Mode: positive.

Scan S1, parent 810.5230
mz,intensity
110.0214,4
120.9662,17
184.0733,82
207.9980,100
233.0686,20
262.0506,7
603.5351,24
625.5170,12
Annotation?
Tentatively the lipid PS 36:2 (C42H78NO10P, [M+Na]+). This scan alone may not settle the call. Eluted at 3151 s.
Peak assignments: 233.0686 C12H11NO4+•; 207.9980 C3H8NNaO6P+; 110.0214 C3H5NNaO2+

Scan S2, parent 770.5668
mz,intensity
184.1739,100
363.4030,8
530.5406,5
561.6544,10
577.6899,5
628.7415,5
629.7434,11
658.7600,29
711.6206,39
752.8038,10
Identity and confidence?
Best ion formula, uncertain: C43H81NO8P+. This scan alone may not settle the call. Much of the strong signal is not assigned to this ion. Eluted at 3154 s.

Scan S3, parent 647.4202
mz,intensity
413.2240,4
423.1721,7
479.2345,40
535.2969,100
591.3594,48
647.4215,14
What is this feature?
Neutral losses: C4H8 to 591.3594. Ranked ion formulas (unconfirmed): C41H60O4P+ (100% of fragment height). Eluted at 3169 s.

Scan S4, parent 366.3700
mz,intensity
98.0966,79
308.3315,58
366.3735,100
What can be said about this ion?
Best ion formula, uncertain: C24H48NO+. Eluted at 3208 s.
Peak assignments: 366.3735 C24H48NO+ precursor; 308.3315 C21H42N+; 98.0966 C6H12N+

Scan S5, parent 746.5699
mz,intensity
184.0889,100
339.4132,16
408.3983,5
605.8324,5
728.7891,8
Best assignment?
Likely the lipid PC 33:1 (C41H80NO8P, [M+H]+). This scan alone may not settle the call. Eluted at 3229 s.

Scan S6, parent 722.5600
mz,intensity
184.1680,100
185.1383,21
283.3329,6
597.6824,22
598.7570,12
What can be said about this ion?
Best ion formula, uncertain: C39H79NO8P+. The selected precursor is its M+2 isotope peak. Eluted at 3245 s.

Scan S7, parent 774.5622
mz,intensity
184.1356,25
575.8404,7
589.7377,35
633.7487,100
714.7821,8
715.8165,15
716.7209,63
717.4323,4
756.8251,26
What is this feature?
Best ion formula, uncertain: C42H81NO9P+. Much of the strong signal is not assigned to this ion. Eluted at 3251 s.

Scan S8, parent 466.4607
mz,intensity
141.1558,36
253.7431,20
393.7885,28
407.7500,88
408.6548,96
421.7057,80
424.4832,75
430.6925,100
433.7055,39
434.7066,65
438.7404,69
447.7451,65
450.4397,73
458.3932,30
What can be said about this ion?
Best ion formula, uncertain: C30H60NO2+. This scan alone may not settle the call. Eluted at 3280 s.

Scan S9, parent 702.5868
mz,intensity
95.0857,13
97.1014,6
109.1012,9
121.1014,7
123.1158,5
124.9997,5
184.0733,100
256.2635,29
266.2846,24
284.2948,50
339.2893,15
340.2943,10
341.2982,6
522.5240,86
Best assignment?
Neutral losses: C6H12O6 to 522.5240. Small ions: 121.1014 C9H13+, 109.1012 C8H13+, 97.1014 C7H13+, 95.0857 C7H11+. Eluted at 3283 s.

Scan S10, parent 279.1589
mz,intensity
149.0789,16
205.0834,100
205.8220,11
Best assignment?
Best ion formula, uncertain: C16H23O4+. Much of the strong signal is not assigned to this ion. Eluted at 3285 s.

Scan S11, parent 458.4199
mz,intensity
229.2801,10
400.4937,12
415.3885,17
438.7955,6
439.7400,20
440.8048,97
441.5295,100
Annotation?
The ion is C27H56NO4+. This scan alone may not settle the call. Much of the strong signal is not assigned to this ion. Eluted at 3327 s.

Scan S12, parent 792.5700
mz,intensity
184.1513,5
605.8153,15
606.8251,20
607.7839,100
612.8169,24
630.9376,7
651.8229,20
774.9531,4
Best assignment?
Best ion formula, uncertain: C42H83NO10P+. This scan alone may not settle the call. Much of the strong signal is not assigned to this ion. Eluted at 3335 s.

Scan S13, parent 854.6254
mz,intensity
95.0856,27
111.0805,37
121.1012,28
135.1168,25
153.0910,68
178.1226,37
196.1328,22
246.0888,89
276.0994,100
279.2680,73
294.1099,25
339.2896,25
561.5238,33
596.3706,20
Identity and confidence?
Small ions: 135.1168 C10H15+, 121.1012 C9H13+, 95.0856 C7H11+. Eluted at 3339 s.

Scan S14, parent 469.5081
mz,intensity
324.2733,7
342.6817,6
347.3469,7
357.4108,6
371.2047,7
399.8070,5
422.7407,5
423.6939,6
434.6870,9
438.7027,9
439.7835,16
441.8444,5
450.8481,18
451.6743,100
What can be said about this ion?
Likely inorganic or metal-containing ion. Eluted at 3344 s.

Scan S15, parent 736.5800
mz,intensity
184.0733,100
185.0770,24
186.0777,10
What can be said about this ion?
Tentatively the lipid PC O-32:0;O (C40H82NO8P, [M+H]+). Eluted at 3355 s.
Peak assignments: 184.0733 C5H15NO4P+

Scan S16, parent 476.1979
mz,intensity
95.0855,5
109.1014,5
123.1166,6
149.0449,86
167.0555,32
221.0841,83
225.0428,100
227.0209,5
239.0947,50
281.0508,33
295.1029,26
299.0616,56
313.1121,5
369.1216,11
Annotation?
Small ions: 123.1166 C9H15+, 109.1014 C8H13+. Eluted at 3378 s.

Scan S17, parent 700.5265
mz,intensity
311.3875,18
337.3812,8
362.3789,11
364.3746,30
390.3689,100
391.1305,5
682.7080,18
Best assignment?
Best ion formula, uncertain: C39H75NO7P+. This scan alone may not settle the call. Eluted at 3384 s.

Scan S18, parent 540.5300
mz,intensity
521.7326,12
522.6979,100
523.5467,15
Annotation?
Likely inorganic or metal-containing ion. Eluted at 3401 s.

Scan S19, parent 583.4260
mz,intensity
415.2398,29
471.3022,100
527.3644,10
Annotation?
Ion C37H60O3P+, likely [M+H]+ of C37H59O3P; structure open. Class: Benzene and substituted derivatives. Eluted at 3403 s.
Peak assignments: 527.3644 C33H52O3P+; 471.3022 C29H44O3P+; 415.2398 C25H36O3P+
Ranked candidates for C37H59O3P [M+H]+: 0.09 CCCCC(CC)COP1Oc2c(cc(C(C)(C)C)cc2C(C)(C)C)Cc2cc(C(C)(C)C)cc(C(C)(C)C)c2O1; 0.09 CCCCCCCCOP1Oc2c(cc(C(C)(C)C)cc2C(C)(C)C)Cc2cc(C(C)(C)C)cc(C(C)(C)C)c2O1; 0.03 CCCCCCCCOc1c(C(C)(C)C)cc(C(C)(C)C)c2c1Cc1cc(C(C)(C)C)cc(C(C)(C)C)c1OPO2; 0.79 something else

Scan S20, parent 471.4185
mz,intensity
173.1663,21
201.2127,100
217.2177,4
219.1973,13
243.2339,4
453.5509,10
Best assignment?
Best ion formula, uncertain: C32H55O2+. This scan alone may not settle the call. Eluted at 3426 s.

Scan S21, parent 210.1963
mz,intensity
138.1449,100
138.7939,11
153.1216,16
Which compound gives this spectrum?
The ion is C12H24N3+. This scan alone may not settle the call. Much of the strong signal is not assigned to this ion. Eluted at 3456 s.

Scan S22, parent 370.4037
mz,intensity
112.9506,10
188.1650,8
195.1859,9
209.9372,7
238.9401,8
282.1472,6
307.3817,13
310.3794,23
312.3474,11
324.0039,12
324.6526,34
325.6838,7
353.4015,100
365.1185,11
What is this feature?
Best ion formula, uncertain: C24H52NO+. Eluted at 3492 s.

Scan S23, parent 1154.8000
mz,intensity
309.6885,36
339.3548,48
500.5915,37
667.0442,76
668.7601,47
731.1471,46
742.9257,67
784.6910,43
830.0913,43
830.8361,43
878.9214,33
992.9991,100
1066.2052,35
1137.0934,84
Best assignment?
Best ion formula, uncertain: C54H104N15O12+. Much of the strong signal is not assigned to this ion. Eluted at 3509 s.

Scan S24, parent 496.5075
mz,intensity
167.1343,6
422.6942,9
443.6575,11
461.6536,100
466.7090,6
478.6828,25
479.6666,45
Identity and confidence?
Likely inorganic or metal-containing ion. Eluted at 3528 s.

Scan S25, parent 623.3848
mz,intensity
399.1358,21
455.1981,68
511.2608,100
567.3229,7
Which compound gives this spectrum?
Ranked ion formulas (unconfirmed): C38H56O5P+ (100% of fragment height). Eluted at 3537 s.

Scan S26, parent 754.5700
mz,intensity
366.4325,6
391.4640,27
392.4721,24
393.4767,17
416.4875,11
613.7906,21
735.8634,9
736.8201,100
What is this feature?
The ion is C43H81NO7P+. This scan alone may not settle the call. Much of the strong signal is not assigned to this ion. Eluted at 3545 s.

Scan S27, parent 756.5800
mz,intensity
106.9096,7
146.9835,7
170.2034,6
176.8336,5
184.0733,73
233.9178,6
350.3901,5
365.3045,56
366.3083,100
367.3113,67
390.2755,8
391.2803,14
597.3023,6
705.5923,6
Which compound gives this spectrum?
Best ion formula, uncertain: C43H81NO7P+. The selected precursor is its M+2 isotope peak. Eluted at 3555 s.

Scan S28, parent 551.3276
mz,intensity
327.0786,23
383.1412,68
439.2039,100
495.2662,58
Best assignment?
[M+H]+ of C34H47O4P; a weak lead is bis(2,4-ditert-butylphenyl) phenyl phosphate, CC(C)(C)c1ccc(OP(=O)(Oc2ccccc2)Oc2ccc(C(C)(C)C)cc2C(C)(C)C)c(C(C)(C)C)c1 or something close to it. Class: Organic phosphoric acids and derivatives. Eluted at 3565 s.
Peak assignments: 495.2662 C30H40O4P+; 439.2039 C26H32O4P+; 383.1412 C22H24O4P+; 327.0786 C18H16O4P+
Ranked candidates for C34H47O4P [M+H]+: 0.34 bis(2,4-ditert-butylphenyl) phenyl phosphate, CC(C)(C)c1ccc(OP(=O)(Oc2ccccc2)Oc2ccc(C(C)(C)C)cc2C(C)(C)C)c(C(C)(C)C)c1; 0.66 something else

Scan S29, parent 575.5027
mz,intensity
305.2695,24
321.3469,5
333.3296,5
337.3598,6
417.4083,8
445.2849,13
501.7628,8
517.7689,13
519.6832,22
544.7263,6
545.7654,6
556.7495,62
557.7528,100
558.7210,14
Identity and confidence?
Likely inorganic or metal-containing ion. Eluted at 3616 s.

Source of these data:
Organism or sample type: Homo sapiens
Instrument: LTQ Orbitrap Velos
Material: primary human airway epithelial cells
Treatment: icMERS-CoV infection
Time: 12 h
Method: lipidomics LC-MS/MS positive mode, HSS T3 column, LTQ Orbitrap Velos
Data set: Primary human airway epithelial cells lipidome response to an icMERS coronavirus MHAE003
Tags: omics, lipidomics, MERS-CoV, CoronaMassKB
